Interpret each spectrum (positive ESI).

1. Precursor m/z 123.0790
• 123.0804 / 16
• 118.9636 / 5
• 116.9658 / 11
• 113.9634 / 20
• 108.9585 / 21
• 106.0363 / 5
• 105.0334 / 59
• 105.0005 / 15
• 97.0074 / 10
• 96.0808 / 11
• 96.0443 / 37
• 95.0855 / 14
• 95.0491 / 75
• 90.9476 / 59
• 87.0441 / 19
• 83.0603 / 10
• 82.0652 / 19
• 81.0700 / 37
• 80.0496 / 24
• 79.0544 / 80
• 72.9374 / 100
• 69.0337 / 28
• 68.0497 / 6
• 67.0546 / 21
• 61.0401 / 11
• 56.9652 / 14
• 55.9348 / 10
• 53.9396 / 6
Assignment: Ion formula C8H11O+; adduct and structure open. RT = 0.0 min

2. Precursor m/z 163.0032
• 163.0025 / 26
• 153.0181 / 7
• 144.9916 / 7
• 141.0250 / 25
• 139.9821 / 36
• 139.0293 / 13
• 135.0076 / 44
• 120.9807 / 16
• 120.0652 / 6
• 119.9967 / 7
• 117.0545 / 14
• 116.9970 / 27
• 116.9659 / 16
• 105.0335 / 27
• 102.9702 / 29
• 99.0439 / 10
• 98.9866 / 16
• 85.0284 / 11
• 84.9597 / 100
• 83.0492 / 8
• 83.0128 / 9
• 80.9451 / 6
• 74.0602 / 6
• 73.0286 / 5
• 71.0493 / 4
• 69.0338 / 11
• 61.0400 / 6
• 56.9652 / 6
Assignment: Reads as calcium adduct ion (CaC3H6N3ONa+). RT = 0.1 min

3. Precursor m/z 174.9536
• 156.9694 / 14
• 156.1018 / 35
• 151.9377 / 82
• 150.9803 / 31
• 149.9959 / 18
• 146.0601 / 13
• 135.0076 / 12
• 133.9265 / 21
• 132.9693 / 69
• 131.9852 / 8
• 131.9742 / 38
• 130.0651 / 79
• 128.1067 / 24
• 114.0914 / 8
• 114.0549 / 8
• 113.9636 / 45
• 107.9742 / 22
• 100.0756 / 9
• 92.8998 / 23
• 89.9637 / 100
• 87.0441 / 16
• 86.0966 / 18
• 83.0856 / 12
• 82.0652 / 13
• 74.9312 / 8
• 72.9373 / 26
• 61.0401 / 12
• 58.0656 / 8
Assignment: Unassigned. RT = 0.1 min

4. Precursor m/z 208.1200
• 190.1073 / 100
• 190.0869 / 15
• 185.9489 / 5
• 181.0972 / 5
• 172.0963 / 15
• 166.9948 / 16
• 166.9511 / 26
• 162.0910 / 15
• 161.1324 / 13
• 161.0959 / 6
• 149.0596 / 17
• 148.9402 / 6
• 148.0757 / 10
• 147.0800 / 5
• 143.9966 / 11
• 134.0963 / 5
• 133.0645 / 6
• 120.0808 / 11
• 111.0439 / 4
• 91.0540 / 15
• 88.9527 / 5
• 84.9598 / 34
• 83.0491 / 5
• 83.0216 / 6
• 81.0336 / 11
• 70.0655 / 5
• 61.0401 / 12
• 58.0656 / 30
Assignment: Small ions: 70.0655 C4H8N+, 58.0656 C3H8N+. RT = 0.1 min

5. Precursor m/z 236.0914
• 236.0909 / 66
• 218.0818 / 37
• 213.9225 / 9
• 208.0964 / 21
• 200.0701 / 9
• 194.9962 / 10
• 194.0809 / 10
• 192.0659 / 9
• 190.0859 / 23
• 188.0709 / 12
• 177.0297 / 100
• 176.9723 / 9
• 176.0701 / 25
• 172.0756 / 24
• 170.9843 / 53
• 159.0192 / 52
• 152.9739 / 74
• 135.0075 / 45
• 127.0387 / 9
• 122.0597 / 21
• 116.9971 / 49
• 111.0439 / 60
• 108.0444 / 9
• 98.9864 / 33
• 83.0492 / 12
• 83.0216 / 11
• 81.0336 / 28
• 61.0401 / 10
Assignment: Reads as calcium adduct ion (CaC6H18N3O4+). RT = 0.2 min

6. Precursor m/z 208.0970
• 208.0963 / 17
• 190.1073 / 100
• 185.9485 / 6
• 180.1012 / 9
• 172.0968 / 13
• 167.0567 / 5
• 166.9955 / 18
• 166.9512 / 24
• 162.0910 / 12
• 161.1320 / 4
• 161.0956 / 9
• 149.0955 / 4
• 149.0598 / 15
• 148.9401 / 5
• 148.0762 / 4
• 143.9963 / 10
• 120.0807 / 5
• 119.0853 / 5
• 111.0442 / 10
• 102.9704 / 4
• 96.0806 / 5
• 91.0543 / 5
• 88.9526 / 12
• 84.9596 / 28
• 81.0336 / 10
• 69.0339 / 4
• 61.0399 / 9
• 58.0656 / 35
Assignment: Ion formula probably C11H14NO3+. The call may need more than this one scan. Some main peaks are unassigned, so the spectrum may be mixed. RT = 0.2 min

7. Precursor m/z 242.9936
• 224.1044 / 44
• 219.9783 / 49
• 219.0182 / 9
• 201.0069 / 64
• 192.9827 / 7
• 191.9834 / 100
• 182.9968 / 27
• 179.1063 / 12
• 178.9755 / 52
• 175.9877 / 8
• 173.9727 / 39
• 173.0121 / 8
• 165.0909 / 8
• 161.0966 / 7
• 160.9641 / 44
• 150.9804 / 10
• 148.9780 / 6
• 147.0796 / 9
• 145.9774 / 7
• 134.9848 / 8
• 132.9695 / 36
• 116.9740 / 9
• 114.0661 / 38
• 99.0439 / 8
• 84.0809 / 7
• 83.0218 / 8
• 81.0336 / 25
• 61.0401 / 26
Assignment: Reads as inorganic or metal-containing ion. A better scan would help confirm this. RT = 0.2 min

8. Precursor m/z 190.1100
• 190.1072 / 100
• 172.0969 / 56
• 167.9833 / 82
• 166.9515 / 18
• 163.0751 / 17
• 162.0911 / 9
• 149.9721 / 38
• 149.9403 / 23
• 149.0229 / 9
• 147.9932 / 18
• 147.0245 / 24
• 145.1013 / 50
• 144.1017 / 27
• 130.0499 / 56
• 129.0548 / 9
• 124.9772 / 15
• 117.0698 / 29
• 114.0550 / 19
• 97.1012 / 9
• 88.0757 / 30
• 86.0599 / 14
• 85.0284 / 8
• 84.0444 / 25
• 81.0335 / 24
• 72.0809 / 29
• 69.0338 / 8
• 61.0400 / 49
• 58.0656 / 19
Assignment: Small ions: 145.1013 C11H13+, 117.0698 C9H9+, 97.1012 C7H13+, 72.0809 C4H10N+, 58.0656 C3H8N+. RT = 0.2 min

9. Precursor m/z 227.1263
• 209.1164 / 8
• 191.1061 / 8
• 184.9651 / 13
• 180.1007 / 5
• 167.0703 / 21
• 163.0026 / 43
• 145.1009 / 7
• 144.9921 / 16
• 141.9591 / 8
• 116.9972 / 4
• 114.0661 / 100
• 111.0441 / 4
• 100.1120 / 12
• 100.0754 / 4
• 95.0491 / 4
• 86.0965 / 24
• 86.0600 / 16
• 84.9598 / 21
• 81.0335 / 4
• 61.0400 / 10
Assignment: Possibly a dimer of the ion at 114.0661. Small ions: 114.0661 C4H8N3O+, 86.0965 C5H12N+. Possible markers: 86.0965 (leucine or isoleucine immonium). RT = 0.3 min

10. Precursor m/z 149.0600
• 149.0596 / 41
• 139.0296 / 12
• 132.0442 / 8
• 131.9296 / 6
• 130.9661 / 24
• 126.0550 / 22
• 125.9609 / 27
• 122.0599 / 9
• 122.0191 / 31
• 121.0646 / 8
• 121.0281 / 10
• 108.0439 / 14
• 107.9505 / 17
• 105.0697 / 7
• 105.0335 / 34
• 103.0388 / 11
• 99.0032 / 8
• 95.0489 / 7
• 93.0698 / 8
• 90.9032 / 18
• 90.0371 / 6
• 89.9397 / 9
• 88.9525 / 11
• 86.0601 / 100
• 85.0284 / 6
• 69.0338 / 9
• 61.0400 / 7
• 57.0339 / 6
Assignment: Small ions: 121.0646 C8H9O+, 105.0697 C8H9+, 93.0698 C7H9+, 86.0601 C4H8NO+, 69.0338 C4H5O+, 57.0339 C3H5O+. RT = 0.3 min

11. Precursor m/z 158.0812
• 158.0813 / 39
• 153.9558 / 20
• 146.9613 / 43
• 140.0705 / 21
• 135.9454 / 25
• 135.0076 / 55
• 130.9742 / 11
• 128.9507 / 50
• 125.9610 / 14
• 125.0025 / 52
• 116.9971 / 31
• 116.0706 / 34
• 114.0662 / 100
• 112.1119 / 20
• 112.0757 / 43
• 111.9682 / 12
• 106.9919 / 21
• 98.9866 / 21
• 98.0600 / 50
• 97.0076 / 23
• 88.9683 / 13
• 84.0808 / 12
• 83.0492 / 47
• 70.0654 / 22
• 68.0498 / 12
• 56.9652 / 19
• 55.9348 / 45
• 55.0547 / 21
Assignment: Likely formula C7H11NO3 ([M+H]+, ion C7H12NO3+). Some main peaks are unassigned, so the spectrum may be mixed. RT = 0.3 min

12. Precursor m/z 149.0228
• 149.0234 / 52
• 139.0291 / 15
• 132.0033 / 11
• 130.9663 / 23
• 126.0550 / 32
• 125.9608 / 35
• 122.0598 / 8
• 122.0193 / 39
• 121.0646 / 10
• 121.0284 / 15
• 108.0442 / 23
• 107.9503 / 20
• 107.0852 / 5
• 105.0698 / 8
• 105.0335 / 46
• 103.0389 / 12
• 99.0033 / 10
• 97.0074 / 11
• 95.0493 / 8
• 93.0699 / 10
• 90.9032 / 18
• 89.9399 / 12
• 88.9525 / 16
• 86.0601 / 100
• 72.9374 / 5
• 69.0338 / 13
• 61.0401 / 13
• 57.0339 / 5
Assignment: Precursor loses CO to 121.0284, CO2 to 105.0335. Small ions: 86.0601 C4H8NO+, 69.0338 C4H5O+. RT = 0.4 min

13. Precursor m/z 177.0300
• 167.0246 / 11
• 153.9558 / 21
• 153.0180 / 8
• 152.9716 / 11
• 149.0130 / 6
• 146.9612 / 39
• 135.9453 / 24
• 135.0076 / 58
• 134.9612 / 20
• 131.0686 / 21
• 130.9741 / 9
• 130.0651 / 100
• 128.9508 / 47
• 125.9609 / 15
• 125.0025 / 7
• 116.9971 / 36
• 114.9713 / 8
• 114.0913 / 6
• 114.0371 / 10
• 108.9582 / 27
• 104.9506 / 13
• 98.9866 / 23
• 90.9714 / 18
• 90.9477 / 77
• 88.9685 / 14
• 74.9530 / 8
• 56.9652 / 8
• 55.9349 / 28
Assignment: Reads as inorganic or metal-containing ion. A better scan would help confirm this. RT = 0.4 min

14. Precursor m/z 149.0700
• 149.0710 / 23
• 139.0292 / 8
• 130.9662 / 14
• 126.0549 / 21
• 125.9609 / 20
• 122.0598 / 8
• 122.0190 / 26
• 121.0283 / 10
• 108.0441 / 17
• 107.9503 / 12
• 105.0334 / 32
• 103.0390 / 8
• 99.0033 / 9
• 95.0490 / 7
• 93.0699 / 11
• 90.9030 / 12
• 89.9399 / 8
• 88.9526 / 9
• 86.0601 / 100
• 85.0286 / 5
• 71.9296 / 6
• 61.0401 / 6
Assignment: Likely formula C8H8N2O ([M+H]+, ion C8H9N2O+). RT = 0.5 min

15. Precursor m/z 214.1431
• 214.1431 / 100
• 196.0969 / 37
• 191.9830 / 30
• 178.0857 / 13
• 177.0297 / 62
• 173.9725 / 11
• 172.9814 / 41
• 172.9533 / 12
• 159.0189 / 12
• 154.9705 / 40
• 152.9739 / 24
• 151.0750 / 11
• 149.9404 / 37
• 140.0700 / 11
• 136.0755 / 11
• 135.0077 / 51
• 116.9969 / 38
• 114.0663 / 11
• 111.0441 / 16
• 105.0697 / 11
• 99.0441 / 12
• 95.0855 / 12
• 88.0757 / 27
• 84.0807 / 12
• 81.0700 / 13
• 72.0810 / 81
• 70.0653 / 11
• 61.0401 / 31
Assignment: Ion formula probably C11H20NO3+. RT = 0.6 min

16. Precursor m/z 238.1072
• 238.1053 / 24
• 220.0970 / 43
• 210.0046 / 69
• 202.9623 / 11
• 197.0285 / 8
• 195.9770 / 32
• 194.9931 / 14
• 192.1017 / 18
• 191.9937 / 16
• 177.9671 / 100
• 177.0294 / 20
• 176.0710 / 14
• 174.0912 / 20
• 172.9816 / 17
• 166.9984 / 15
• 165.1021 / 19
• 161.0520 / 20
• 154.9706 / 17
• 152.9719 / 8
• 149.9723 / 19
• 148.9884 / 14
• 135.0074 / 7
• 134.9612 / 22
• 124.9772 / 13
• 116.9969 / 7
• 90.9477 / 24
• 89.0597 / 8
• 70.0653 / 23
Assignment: Likely formula C12H15NO4 ([M+H]+, ion C12H16NO4+). Some main peaks are unassigned, so the spectrum may be mixed. RT = 0.7 min

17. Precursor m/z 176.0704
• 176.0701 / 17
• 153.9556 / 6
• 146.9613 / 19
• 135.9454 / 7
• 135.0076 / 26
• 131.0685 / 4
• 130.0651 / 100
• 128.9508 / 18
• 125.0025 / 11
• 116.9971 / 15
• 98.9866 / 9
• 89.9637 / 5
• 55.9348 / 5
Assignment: [M+H]+ of C10H9NO2; best candidate, uncertain: Indole-3-acetic acid, O=C(O)Cc1c[nH]c2ccccc12. RT = 0.8 min.
Annotated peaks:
  130.0651 C9H8N+ (loss of CH2O2)
  176.0701 C10H10NO2+ (precursor)
Candidates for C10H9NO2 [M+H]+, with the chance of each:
  Indole-3-acetic acid, O=C(O)Cc1c[nH]c2ccccc12 (56%)
  not listed (44%)

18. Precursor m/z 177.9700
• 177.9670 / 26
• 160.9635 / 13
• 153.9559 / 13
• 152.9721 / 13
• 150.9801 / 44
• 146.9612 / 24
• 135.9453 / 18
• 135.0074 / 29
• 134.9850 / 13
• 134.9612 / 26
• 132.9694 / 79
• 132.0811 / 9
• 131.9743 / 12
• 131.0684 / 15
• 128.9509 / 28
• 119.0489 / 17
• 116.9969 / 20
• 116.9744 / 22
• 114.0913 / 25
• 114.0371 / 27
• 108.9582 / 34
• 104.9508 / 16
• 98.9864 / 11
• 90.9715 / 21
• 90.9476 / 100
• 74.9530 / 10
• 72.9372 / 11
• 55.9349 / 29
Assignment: Reads as inorganic or metal-containing ion. RT = 0.8 min

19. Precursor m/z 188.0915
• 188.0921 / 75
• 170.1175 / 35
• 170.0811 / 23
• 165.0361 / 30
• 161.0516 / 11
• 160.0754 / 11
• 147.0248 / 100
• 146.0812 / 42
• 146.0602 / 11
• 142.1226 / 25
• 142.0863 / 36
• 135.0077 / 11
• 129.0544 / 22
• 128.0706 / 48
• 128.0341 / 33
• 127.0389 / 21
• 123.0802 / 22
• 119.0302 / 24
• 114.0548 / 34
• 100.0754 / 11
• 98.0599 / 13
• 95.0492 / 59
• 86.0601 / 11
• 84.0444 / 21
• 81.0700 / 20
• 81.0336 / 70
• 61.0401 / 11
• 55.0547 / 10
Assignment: Likely formula C8H13NO4 ([M+H]+, ion C8H14NO4+). RT = 1.0 min.
Annotated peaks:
  55.0547 C4H7+
  81.0336 C5H5O+
  81.0700 C6H9+
  84.0444 C4H6NO+
  86.0601 C4H8NO+
  95.0492 C6H7O+ (loss of C2H7NO3)
  98.0599 C5H8NO+ (loss of C3H6O3)
  100.0754 C5H10NO+ (loss of C3H4O3)
  114.0548 C5H8NO2+ (loss of C3H6O2)
  127.0389 C6H7O3+ (loss of C2H7NO)
  128.0341 C5H6NO3+ (loss of C3H8O)
  128.0706 C6H10NO2+ (loss of C2H4O2)
  129.0544 C6H9O3+ (loss of C2H5NO)
  142.0863 C7H12NO2+ (loss of CH2O2)
  146.0812 C6H12NO3+ (loss of C2H2O)
  170.0811 C8H12NO3+ (loss of H2O)
  188.0921 C8H14NO4+ (precursor)

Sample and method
MS platform: Q Exactive
Study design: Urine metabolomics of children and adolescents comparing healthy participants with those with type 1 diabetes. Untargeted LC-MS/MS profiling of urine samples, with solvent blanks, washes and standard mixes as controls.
Run type: blank
Method: C18 RP-UHPLC positive mode, Q Exactive
Project: SEED Grants - - Urine
Tags: GNPS, Urine, SEED Grants, Metabolomics
